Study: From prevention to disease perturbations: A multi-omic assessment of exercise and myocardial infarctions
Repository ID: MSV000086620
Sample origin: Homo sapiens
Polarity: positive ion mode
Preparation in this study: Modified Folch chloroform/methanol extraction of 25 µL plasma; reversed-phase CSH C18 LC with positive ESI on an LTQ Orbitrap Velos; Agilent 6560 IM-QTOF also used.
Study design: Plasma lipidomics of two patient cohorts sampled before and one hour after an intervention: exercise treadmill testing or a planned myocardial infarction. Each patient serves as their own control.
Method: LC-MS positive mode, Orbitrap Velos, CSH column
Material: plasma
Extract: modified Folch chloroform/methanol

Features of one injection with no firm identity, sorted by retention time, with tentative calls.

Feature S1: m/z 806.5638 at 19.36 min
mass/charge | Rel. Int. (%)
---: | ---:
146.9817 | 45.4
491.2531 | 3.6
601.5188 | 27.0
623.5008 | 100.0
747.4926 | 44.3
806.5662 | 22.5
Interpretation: Ion formula probably C44H82NNaO8P+. A better scan would help confirm this. (p = 0.72).
Fragment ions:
- 806.5662 C44H82NNaO8P+ precursor
- 747.4926 C41H73NaO8P+
- 146.9817 C2H5NaO4P+

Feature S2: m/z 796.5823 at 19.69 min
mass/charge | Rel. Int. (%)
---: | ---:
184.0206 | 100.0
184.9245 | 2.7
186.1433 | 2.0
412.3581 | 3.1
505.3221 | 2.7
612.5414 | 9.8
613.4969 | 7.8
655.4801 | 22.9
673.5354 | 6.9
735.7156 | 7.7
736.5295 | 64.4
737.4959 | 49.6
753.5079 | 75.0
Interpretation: Ion formula probably C45H83NO8P+. A better scan would help confirm this.

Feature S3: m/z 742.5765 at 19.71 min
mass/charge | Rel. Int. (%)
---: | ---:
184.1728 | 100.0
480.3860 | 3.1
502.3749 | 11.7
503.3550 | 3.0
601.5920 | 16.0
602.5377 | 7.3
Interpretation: Ion formula probably C42H81NO7P+. A better scan would help confirm this. Some main peaks are unassigned, so the spectrum may be mixed.

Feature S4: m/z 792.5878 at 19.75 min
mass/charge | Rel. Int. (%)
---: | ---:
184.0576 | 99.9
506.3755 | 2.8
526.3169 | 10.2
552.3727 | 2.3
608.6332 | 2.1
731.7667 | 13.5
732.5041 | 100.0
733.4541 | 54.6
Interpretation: Ion formula probably C46H83NO7P+. A better scan would help confirm this.

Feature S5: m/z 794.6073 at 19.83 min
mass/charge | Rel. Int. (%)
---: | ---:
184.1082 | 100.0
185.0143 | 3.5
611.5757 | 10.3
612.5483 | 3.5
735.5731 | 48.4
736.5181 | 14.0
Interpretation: Ion formula probably C46H85NO7P+. A better scan would help confirm this.

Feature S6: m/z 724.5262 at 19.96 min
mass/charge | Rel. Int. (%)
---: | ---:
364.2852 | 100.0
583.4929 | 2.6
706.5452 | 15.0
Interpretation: Ion formula probably C41H75NO7P+. A better scan would help confirm this. (p = 0.83).
Fragment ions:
- 364.2852 C22H38NO3+

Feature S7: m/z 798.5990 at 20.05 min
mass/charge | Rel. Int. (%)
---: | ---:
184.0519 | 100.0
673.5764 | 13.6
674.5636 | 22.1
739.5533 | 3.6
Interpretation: Ion formula probably C45H85NO8P+. (p = 0.89).
Fragment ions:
- 674.5636 C42H77NO3P+
- 673.5764 C43H77O5+

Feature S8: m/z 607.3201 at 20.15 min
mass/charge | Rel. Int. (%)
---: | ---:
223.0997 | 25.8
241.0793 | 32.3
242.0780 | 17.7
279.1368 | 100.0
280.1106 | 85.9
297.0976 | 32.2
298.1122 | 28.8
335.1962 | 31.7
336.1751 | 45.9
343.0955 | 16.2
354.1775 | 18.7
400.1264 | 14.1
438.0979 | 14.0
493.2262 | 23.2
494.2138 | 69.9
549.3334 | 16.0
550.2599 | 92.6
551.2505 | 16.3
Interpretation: Ion formula probably C33H51O6P2+. What was isolated is the M+2 isotope of that ion.

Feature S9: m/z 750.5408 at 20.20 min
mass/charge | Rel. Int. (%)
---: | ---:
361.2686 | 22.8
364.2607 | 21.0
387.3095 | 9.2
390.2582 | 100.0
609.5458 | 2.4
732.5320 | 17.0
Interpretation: The ion is C43H77NO7P+. A better scan would help confirm this.

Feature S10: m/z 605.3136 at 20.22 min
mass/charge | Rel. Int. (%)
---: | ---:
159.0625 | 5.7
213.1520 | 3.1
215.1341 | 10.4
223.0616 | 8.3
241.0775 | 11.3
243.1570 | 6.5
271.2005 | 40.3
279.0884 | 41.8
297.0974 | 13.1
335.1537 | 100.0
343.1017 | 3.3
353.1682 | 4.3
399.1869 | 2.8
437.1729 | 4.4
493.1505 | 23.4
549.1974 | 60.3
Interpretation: The ion is C33H51O6P2+. A better scan would help confirm this.

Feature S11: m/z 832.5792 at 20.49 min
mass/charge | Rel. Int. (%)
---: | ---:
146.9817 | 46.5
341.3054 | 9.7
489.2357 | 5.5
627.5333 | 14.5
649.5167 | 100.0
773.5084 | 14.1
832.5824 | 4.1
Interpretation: Tentatively the lipid PC 38:4 (C46H84NO8P, [M+Na]+). (p = 0.50).
Fragment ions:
- 832.5824 C46H84NNaO8P+ precursor
- 773.5084 C43H75NaO8P+
- 489.2357 C25H39NaO6P+
- 341.3054 C21H41O3+
- 146.9817 C2H5NaO4P+

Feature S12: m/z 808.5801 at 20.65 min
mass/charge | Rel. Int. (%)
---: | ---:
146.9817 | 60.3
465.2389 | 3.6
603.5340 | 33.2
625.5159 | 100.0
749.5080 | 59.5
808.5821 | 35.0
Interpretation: Ion formula probably C44H84NNaO8P+. (p = 0.64).
Fragment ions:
- 808.5821 C44H84NNaO8P+ precursor
- 749.5080 C41H75NaO8P+
- 146.9817 C2H5NaO4P+

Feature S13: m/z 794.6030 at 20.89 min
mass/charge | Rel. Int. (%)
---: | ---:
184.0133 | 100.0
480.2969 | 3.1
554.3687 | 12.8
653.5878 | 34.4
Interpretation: Ion formula probably C46H85NO7P+. A better scan would help confirm this. (p = 0.79).
Fragment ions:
- 653.5878 C44H77O3+

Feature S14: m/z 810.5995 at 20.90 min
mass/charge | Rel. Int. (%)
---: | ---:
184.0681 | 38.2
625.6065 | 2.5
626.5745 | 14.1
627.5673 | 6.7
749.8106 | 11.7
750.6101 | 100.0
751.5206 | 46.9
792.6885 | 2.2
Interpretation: Ion formula probably C46H85NO8P+.

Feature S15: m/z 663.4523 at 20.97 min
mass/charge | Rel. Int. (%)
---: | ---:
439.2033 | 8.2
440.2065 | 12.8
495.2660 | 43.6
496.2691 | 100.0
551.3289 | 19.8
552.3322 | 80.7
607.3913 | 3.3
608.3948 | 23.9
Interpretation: Likely Tris(2,4-di-tert-butylphenyl)phosphate, CC(C)(C)c1ccc(OP(=O)(Oc2ccc(C(C)(C)C)cc2C(C)(C)C)Oc2ccc(C(C)(C)C)cc2C(C)(C)C)c(C(C)(C)C)c1 (C42H63O4P, [M+H]+).

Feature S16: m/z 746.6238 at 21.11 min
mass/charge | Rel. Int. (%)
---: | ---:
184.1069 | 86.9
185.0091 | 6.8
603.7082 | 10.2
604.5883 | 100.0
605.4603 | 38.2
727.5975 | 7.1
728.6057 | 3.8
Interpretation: Ion formula probably C42H86N2O6P+. What was isolated is the M+1 isotope of that ion.

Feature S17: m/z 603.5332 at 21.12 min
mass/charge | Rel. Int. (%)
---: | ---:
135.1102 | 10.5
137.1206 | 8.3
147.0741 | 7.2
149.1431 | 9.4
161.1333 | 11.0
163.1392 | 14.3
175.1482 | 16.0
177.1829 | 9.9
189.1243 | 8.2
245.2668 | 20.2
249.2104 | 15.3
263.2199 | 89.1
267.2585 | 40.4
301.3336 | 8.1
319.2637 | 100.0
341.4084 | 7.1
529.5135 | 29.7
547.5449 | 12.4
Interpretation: Ion formula probably C39H71O4+.

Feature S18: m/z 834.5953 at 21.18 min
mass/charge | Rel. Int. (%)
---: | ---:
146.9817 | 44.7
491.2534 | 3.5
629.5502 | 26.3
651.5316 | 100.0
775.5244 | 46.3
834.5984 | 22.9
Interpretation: Ion formula probably C46H86NNaO8P+. (p = 0.59).
Fragment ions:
- 834.5984 C46H86NNaO8P+ precursor
- 775.5244 C43H77NaO8P+
- 146.9817 C2H5NaO4P+

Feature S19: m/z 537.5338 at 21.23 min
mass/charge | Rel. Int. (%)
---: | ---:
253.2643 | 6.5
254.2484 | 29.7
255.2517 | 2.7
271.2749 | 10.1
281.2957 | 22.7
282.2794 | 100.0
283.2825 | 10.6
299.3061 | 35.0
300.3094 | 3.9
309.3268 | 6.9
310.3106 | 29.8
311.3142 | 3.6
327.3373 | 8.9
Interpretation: Tentatively N-[2-(hexadecanoylamino)ethyl]hexadecanamide, CCCCCCCCCCCCCCCC(=O)NCCNC(=O)CCCCCCCCCCCCCCC or a related isomer (C34H68N2O2, [M+H]+). (p = 0.57).
Ranked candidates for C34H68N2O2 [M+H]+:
- N-[2-(hexadecanoylamino)ethyl]hexadecanamide, CCCCCCCCCCCCCCCC(=O)NCCNC(=O)CCCCCCCCCCCCCCC (0.57)
- CCCCCCCCCCCCCCCCCC(=O)NCCNC(=O)CCCCCCCCCCCCC (in silico) (0.04)
- other (0.39)
Fragment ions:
- 327.3373 C20H43N2O+
- 310.3106 C20H40NO+
- 309.3268 C20H41N2+
- 299.3061 C18H39N2O+
- 282.2794 C18H36NO+
- 281.2957 C18H37N2+
- 271.2749 C16H35N2O+
- 254.2484 C16H32NO+
- 253.2643 C16H33N2+

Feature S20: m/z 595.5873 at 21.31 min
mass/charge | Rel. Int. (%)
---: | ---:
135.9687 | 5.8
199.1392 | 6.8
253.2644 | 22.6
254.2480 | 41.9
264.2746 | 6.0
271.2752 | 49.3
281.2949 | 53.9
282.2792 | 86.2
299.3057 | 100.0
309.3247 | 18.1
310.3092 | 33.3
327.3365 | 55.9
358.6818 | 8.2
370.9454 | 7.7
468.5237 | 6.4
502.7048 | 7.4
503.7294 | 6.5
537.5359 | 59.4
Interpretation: Tentative formulas, best first: C36H75N4O2+ 0.45.

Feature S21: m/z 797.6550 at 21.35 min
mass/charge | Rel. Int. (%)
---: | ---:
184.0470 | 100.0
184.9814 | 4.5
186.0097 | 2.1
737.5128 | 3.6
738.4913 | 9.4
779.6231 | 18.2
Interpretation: Ion formula probably C46H90N2O6P+. A better scan would help confirm this.

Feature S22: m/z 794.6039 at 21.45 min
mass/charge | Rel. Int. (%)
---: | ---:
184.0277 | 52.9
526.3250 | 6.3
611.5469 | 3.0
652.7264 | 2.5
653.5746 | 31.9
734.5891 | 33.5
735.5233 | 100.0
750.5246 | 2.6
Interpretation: Ion formula probably C46H85NO7P+. A better scan would help confirm this.

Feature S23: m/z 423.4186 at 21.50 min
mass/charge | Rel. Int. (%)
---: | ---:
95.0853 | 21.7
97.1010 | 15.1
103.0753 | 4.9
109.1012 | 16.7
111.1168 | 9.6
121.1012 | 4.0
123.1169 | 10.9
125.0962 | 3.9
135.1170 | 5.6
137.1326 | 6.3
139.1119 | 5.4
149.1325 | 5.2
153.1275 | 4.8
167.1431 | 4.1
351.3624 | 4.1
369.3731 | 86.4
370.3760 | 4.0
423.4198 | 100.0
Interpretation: Tentative formulas, best first: C28H55O2+ 0.90. Top candidate: [M+H]+ of C28H54O2. Under C28H55O2+: main product ions: 369.3731 C24H49O2+, 351.3624 C24H47O+, 167.1431 C11H19O+, 153.1275 C10H17O+, 149.1325 C11H17+, 139.1119 C9H15O+, 137.1326 C10H17+, 135.1170 C10H15+, 125.0962 C8H13O+, 123.1169 C9H15+, 121.1012 C9H13+, 111.1168 C8H15+, 109.1012 C8H13+, 103.0753 C5H11O2+, 97.1010 C7H13+, 95.0853 C7H11+.

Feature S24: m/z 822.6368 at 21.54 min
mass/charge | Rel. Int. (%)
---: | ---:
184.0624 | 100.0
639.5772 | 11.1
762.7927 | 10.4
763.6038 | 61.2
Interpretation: Ion formula probably C48H89NO7P+. A better scan would help confirm this. Some main peaks are unassigned, so the spectrum may be mixed.

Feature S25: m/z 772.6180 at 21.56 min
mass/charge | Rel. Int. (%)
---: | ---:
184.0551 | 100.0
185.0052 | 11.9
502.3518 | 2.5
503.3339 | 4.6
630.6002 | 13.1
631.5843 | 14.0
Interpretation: The ion is C44H87NO7P+. A better scan would help confirm this. Some main peaks are unassigned, so the spectrum may be mixed.
